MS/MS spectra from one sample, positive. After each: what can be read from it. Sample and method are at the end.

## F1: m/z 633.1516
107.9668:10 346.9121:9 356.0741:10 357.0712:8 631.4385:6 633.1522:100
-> Likely siloxane background ion. A better scan would help confirm this. Elutes at 6.5 min.

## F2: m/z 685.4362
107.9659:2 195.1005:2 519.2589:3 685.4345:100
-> Ion formula C42H63NaO4P+; adduct and structure open. Another ion of the same compound would help confirm this. Elutes at 6.6 min.

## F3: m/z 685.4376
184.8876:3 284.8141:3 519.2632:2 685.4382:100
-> Ion formula C42H63NaO4P+; adduct and structure open. Another ion of the same compound would help confirm this. Elutes at 6.7 min.

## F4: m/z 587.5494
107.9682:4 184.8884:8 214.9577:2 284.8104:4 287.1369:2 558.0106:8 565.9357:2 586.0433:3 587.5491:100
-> Likely inorganic or metal-containing ion. A better scan would help confirm this. Elutes at 7.0 min.

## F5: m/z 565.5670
107.9660:6 162.9061:5 184.8888:9 184.9772:5 269.8650:5 282.2792:79[C18H36NO+] 283.2858:30 299.3060:21[C18H39N2O+] 300.3149:7 309.3275:13[C20H41N2+] 310.3112:100[C20H40NO+] 311.3151:21 312.3175:6 318.9244:7 327.3389:25 328.3411:6 565.5733:7[precursor]
-> Likely N-[2-(hexadecanoylamino)ethyl]octadecanamide, CCCCCCCCCCCCCCCCCC(=O)NCCNC(=O)CCCCCCCCCCCCCCC or a close isomer (C36H72N2O2, [M+H]+). Elutes at 7.0 min.
Ranked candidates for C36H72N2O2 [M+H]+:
  N-[2-(hexadecanoylamino)ethyl]octadecanamide, CCCCCCCCCCCCCCCCCC(=O)NCCNC(=O)CCCCCCCCCCCCCCC 0.72
  none of these 0.28

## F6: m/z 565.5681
107.9676:11 176.0652:4 184.8911:7 196.9915:4 269.8661:3 281.2952:11[C18H37N2+] 282.2789:94[C18H36NO+] 283.2849:24 299.3072:23[C18H39N2O+] 300.3084:4 309.3273:23[C20H41N2+] 310.3104:100[C20H40NO+] 311.3137:16 318.9161:4 327.3388:25 328.3445:6 374.9481:3 547.8962:5 561.9213:3 563.3710:7 565.5719:6[precursor]
-> Likely N-[2-(hexadecanoylamino)ethyl]octadecanamide, CCCCCCCCCCCCCCCCCC(=O)NCCNC(=O)CCCCCCCCCCCCCCC or a close isomer (C36H72N2O2, [M+H]+). Elutes at 7.1 min.
Ranked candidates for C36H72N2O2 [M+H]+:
  N-[2-(hexadecanoylamino)ethyl]octadecanamide, CCCCCCCCCCCCCCCCCC(=O)NCCNC(=O)CCCCCCCCCCCCCCC 0.73
  none of these 0.27

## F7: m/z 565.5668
162.0533:3 162.9055:4 165.0523:3 184.8880:11 281.2943:28 282.2794:89[C18H36NO+] 283.2819:18 284.2949:4[C18H38NO+] 299.3055:29[C18H39N2O+] 300.3040:6 309.3279:14[C20H41N2+] 310.3110:100[C20H40NO+] 311.3194:16 312.3218:6 327.3399:19 328.3429:8 547.9070:5 562.3641:3 563.3776:5 565.5705:14[precursor]
-> Likely N-[2-(hexadecanoylamino)ethyl]octadecanamide, CCCCCCCCCCCCCCCCCC(=O)NCCNC(=O)CCCCCCCCCCCCCCC or a close isomer (C36H72N2O2, [M+H]+). Elutes at 7.1 min.
Ranked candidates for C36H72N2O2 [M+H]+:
  N-[2-(hexadecanoylamino)ethyl]octadecanamide, CCCCCCCCCCCCCCCCCC(=O)NCCNC(=O)CCCCCCCCCCCCCCC 0.73
  none of these 0.27

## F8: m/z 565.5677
107.9695:4 184.8906:7 191.1046:3 281.2968:13 282.2793:90[C18H36NO+] 283.2829:24 284.2846:3 284.8136:3 299.3065:26[C18H39N2O+] 300.3117:3 309.3257:12 310.3116:100[C20H40NO+] 311.3140:21 318.9194:4 327.3374:32[C20H43N2O+] 328.3432:8 563.3209:3
-> Likely N-[2-(hexadecanoylamino)ethyl]octadecanamide, CCCCCCCCCCCCCCCCCC(=O)NCCNC(=O)CCCCCCCCCCCCCCC or a close isomer (C36H72N2O2, [M+H]+). Elutes at 7.2 min.
Ranked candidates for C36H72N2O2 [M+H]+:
  N-[2-(hexadecanoylamino)ethyl]octadecanamide, CCCCCCCCCCCCCCCCCC(=O)NCCNC(=O)CCCCCCCCCCCCCCC 0.73
  none of these 0.27

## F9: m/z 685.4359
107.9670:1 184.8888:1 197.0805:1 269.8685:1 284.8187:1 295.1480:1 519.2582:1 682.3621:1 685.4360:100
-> Likely siloxane background ion. A better scan would help confirm this. Elutes at 7.2 min.

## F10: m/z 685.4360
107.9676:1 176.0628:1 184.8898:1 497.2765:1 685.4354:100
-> Likely siloxane background ion. A better scan would help confirm this. Elutes at 7.2 min.

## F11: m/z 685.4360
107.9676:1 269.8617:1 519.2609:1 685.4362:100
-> Likely siloxane background ion. A better scan would help confirm this. Elutes at 7.3 min.

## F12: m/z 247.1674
83.0618:5 107.0604:14[C6H7N2+] 124.0871:100[C6H10N3+] 125.0862:7 148.0872:20[C8H10N3+] 165.1113:6 184.8913:10
-> Ion formula probably C12H19N6+. Elutes at 7.4 min.

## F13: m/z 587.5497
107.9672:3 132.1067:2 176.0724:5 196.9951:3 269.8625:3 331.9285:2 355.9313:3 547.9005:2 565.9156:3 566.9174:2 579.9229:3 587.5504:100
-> Likely inorganic or metal-containing ion. Elutes at 7.6 min.

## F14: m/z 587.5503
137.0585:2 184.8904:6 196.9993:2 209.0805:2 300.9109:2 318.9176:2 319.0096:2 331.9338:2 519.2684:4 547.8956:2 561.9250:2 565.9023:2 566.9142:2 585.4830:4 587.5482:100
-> Likely inorganic or metal-containing ion. A better scan would help confirm this. Elutes at 7.7 min.

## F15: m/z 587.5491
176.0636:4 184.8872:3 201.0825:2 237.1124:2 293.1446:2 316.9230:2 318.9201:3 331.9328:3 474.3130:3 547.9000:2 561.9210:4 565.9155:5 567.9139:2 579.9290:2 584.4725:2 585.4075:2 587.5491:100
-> Likely inorganic or metal-containing ion. A better scan would help confirm this. Elutes at 7.7 min.

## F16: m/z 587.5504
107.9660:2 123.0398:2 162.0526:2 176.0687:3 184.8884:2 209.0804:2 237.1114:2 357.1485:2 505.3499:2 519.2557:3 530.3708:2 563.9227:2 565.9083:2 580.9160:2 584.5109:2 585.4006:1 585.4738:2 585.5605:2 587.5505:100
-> Likely inorganic or metal-containing ion. A better scan would help confirm this. Elutes at 7.7 min.

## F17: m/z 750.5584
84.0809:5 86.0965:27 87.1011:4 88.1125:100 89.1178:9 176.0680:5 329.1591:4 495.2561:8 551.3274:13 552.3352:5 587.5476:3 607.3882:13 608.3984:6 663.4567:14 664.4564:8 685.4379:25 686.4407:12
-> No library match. Ranked ion formulas (unconfirmed): C40H82NO7P2+ (score 0.14, explains 61%). By mass alone: 88.1125 C5H14N+, 86.0965 C5H12N+, 84.0809 C5H10N+. Often a marker: 86.0965 (leucine or isoleucine immonium); isomers are possible. Elutes at 8.2 min.

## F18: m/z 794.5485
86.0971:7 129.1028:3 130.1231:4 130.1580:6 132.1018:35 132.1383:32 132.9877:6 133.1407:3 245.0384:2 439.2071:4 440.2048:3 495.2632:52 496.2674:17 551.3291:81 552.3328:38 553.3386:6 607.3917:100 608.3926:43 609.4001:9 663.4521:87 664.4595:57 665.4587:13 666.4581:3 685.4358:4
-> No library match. No formula scored well. By mass alone: 132.1383 C7H18NO+, 132.1018 C6H14NO2+, 86.0971 C5H12N+. Elutes at 8.3 min.

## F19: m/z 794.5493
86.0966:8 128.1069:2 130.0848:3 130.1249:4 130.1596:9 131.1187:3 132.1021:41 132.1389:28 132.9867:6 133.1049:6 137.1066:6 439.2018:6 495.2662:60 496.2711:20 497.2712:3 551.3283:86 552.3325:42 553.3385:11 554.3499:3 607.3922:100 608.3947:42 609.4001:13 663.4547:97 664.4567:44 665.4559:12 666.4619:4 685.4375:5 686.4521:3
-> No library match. No formula scored well. By mass alone: 132.1389 C7H18NO+, 132.1021 C6H14NO2+, 130.1596 C8H20N+, 86.0966 C5H12N+. Elutes at 8.4 min.

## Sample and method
Organism or sample type: Bifidobacterium longum subsp. infantis
Instrument: impact HD
Time: 48 h
Strain: ATCC 15697
Material: bacterial culture
Treatment: reference chemical compound mix
Setting: anaerobic
Medium: diluted BHI
Extract: methanol-water (1:1)
Data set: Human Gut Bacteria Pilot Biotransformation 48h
